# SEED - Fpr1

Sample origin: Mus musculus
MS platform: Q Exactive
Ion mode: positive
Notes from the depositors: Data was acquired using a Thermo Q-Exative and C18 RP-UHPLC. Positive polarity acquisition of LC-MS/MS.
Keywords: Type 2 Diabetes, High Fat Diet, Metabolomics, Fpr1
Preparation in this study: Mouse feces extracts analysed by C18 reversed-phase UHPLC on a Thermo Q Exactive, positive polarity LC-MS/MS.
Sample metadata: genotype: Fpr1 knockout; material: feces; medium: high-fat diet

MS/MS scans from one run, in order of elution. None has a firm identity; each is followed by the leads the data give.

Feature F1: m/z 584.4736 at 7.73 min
weak (below 5%)	225.0288, 442.9621
medium (5-25%)	57.0703 [C4H9+], 71.0858 [C5H11+], 73.0288 [C3H5O2+], 73.0651 [C4H9O+], 85.1012 [C6H13+], 177.1127 [C8H17O4+], 285.2775 [C18H37O2+], 567.4387
strong (above 25% of base peak)	89.0598 [C4H9O2+], 133.0859 [C6H13O3+]
Assignment: Tentatively CCCCCCCCCCCCCCOCCOCCOCCOCCOCCOCCOCCOCCO or a related isomer (C30H62O9, [M+NH4]+).
Possible structures for C30H62O9 [M+NH4]+ (probability): 0.59 CCCCCCCCCCCCCCOCCOCCOCCOCCOCCOCCOCCOCCO; 0.41 none of these

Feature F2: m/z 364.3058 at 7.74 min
medium (5-25%)	57.0704 [C4H9+], 71.0859 [C5H11+], 80.9479, 85.1014 [C6H13+], 90.9766, 133.0861, 319.2835 [C18H39O4+ (CH3NO lost)]
strong (above 25% of base peak)	73.0287 [C3H5O2+], 89.0598, 151.0966 [C6H15O4+]
Assignment: Likely 2-[2-(2-dodecoxyethoxy)ethoxy]ethyl formate, CCCCCCCCCCCCOCCOCCOCCOC=O or a close isomer (C19H38O5, [M+NH4]+). Class: Carboxylic acids and derivatives.
Possible structures for C19H38O5 [M+NH4]+ (probability): 0.72 2-[2-(2-dodecoxyethoxy)ethoxy]ethyl formate, CCCCCCCCCCCCOCCOCCOCCOC=O; 0.28 none of these

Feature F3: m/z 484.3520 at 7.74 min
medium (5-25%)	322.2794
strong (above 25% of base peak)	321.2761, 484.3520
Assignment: Best ion formula, uncertain: C25H52NNaO4P+. A better scan would help confirm this.

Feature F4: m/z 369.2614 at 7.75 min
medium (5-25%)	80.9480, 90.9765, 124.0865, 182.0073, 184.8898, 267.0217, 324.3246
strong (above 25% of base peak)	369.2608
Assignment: Ion formula C19H38NaO5+; adduct and structure open. This ion alone may not settle the call.

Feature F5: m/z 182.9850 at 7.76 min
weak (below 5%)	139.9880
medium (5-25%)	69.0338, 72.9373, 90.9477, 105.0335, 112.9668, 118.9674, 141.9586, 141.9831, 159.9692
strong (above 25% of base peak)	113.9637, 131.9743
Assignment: Likely inorganic or metal-containing ion.

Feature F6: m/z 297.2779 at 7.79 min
medium (5-25%)	67.0545 [C5H7+], 71.0859 [C5H11+], 80.9480, 85.0649 [C5H9O+], 90.9767, 97.1013 [C7H13+], 135.1170 [C10H15+ (C9H22O2 lost)], 137.1327 [C10H17+ (C9H20O2 lost)], 247.2417 [C18H31+ (CH6O2 lost)]
strong (above 25% of base peak)	57.0703 [C4H9+], 69.0702 [C5H9+], 81.0701 [C6H9+], 83.0857 [C6H11+], 95.0854 [C7H11+], 109.1010 [C8H13+ (C11H24O2 lost)], 121.1012 [C9H13+ (C10H24O2 lost)], 256.2634, 297.2780 [C19H37O2+ (precursor)]
Assignment: A weak lead: FA 18:1 methyl ester, C19H36O2, [M+H]+.

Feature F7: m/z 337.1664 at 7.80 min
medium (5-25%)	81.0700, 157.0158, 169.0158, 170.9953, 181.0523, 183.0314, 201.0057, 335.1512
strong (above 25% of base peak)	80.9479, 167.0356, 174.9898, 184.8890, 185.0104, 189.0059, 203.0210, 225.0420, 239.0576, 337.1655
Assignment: Likely metal adduct ion.

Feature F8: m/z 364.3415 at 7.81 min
weak (below 5%)	107.9672, 249.0000
medium (5-25%)	80.9481, 85.1014 [C6H13+], 90.9768, 133.0858, 184.8889
strong (above 25% of base peak)	57.0703 [C4H9+], 71.0857 [C5H11+], 73.0284 [C3H5O2+], 89.0597, 151.0965 [C6H15O4+]
Assignment: Tentatively 2-[2-(2-tetradecoxyethoxy)ethoxy]ethanol, CCCCCCCCCCCCCCOCCOCCOCCO or a related isomer (C20H42O4, [M+NH4]+).
Possible structures for C20H42O4 [M+NH4]+ (probability): 0.70 2-[2-(2-tetradecoxyethoxy)ethoxy]ethanol, CCCCCCCCCCCCCCOCCOCCOCCO; 0.30 none of these

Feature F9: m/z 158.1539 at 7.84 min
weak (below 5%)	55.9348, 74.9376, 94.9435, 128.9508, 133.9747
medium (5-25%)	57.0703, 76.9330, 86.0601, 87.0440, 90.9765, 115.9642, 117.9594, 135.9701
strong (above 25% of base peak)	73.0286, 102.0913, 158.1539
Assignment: Best ion formula, uncertain: C9H20NO+.

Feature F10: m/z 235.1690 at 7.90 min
weak (below 5%)	117.8457
medium (5-25%)	57.0704 [C4H9+ (C11H14O2 lost)], 73.0286 [C3H5O2+ (C12H18 lost)], 87.0438 [C4H7O2+ (C11H16 lost)], 177.0570, 179.1064 [C11H15O2+ (C4H8 lost)]
strong (above 25% of base peak)	235.1691 [C15H23O2+ (precursor)]
Assignment: Tentatively 3,5-Ditert-butyl-4-hydroxybenzaldehyde, CC(C)(C)c1cc(C=O)cc(C(C)(C)C)c1O or a related isomer (C15H22O2, [M+H]+).
Possible structures for C15H22O2 [M+H]+ (probability): 0.48 3,5-Ditert-butyl-4-hydroxybenzaldehyde, CC(C)(C)c1cc(C=O)cc(C(C)(C)C)c1O; 0.09 3,5-Di-tert-butylsalicylaldehyde, CC(C)(C)c1cc(C=O)c(O)c(C(C)(C)C)c1; 0.43 none of these

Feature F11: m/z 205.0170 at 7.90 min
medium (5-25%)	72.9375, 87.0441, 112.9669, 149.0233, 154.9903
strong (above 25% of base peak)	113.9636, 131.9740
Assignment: Likely inorganic or metal-containing ion.

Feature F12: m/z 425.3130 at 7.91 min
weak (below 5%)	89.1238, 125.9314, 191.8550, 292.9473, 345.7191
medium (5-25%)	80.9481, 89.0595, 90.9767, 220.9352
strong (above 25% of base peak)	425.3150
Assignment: Ion formula C25H42N2NaO2+; adduct and structure open. This ion alone may not settle the call.

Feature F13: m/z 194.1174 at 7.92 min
weak (below 5%)	107.0491 [C7H7O+ (C4H9NO lost)], 130.9773, 136.0474
medium (5-25%)	58.0656 [C3H8N+ (C8H8O2 lost)], 112.9668, 116.9680
strong (above 25% of base peak)	135.0440 [C8H7O2+ (C3H9N lost)], 194.1175 [C11H16NO2+ (precursor)]
Assignment: [M]+ of C11H16NO2; best candidate, uncertain: (4-carboxyphenyl)methyl-trimethylazanium, C[N+](C)(C)Cc1ccc(C(=O)O)cc1.
Possible structures for C11H16NO2 [M]+ (probability): 0.57 (4-carboxyphenyl)methyl-trimethylazanium, C[N+](C)(C)Cc1ccc(C(=O)O)cc1; 0.06 (3-carboxyphenyl)methyl-trimethylazanium, C[N+](C)(C)Cc1cccc(C(=O)O)c1; 0.37 none of these

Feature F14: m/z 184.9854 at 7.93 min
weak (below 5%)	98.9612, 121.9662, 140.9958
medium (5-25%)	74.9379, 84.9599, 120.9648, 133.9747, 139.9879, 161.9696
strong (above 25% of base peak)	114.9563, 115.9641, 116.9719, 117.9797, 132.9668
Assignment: Likely inorganic or metal-containing ion.

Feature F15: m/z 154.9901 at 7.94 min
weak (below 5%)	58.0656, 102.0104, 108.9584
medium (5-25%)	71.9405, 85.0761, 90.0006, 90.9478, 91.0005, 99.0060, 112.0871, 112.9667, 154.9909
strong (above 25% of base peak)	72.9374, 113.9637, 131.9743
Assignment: Likely inorganic or metal-containing ion.

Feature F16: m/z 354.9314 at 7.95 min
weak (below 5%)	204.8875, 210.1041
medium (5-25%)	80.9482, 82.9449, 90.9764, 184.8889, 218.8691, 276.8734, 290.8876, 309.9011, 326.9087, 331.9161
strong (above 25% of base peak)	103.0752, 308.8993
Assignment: Likely inorganic or metal-containing ion.

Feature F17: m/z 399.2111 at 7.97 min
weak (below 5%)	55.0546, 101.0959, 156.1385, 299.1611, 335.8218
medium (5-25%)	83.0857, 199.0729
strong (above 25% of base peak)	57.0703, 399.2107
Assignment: Low-mass fragments fit 156.1385 C9H18NO+, 101.0959 C6H13O+, 83.0857 C6H11+, 57.0703 C4H9+, 55.0546 C4H7+. Formula: undetermined. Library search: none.

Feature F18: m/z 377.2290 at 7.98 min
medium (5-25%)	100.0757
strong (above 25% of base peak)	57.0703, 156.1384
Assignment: Low-mass fragments fit 156.1384 C9H18NO+, 100.0757 C5H10NO+, 57.0703 C4H9+. Formula: undetermined. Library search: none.

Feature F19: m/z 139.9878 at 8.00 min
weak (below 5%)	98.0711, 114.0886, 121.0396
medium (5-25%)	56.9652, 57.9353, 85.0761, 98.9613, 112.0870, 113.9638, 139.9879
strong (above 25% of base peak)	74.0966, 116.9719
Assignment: Likely inorganic or metal-containing ion. A better scan would help confirm this.

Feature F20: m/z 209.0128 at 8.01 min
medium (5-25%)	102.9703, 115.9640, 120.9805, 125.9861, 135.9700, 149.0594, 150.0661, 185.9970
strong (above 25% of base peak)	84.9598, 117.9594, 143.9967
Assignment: Likely inorganic or metal-containing ion.

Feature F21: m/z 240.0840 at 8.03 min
medium (5-25%)	73.0287 [C3H5O2+ (C6H10NNaO3 lost)], 89.0597 [C4H9O2+ (C5H6NNaO3 lost)], 90.9765, 240.0836 [C9H15NNaO5+ (precursor)]
strong (above 25% of base peak)	87.0441 [C4H7O2+ (C5H8NNaO3 lost)], 158.0813 [C7H12NO3+ (C2H3NaO2 lost)], 172.0968 [C8H14NO3+ (CHNaO2 lost)]
Assignment: Likely formula C9H15NO5 ([M+Na]+, ion C9H15NNaO5+). This ion alone may not settle the call.

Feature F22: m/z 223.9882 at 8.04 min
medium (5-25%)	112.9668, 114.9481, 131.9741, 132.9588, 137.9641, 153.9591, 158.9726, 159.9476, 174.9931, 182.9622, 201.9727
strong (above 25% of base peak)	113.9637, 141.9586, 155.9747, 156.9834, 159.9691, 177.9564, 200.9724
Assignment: Likely inorganic or metal-containing ion.

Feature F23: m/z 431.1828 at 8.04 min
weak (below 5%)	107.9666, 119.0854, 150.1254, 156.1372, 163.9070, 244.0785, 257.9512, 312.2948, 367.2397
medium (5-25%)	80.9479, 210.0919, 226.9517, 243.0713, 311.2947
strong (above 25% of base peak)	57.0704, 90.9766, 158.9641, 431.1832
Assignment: Best ion formula, uncertain: C18H36N2NaO2S3+. This ion alone may not settle the call.

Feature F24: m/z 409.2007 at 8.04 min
weak (below 5%)	80.9482, 92.0085
medium (5-25%)	90.9768, 100.0758 [C5H10NO+], 184.8890
strong (above 25% of base peak)	57.0704 [C4H9+], 156.1382 [C9H18NO+]
Assignment: [M+H]+ of C18H36N2O2S3; best candidate, uncertain: S-(dibutylcarbamoyldisulfanyl) N,N-dibutylcarbamothioate, CCCCN(CCCC)C(=O)SSSC(=O)N(CCCC)CCCC.
Possible structures for C18H36N2O2S3 [M+H]+ (probability): 0.65 S-(dibutylcarbamoyldisulfanyl) N,N-dibutylcarbamothioate, CCCCN(CCCC)C(=O)SSSC(=O)N(CCCC)CCCC; 0.35 none of these

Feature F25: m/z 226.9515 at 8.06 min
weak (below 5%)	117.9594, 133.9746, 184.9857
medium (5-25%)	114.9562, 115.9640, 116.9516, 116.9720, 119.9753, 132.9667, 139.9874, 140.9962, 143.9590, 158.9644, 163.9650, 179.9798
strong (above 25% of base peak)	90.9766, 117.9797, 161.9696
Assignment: Likely inorganic or metal-containing ion.
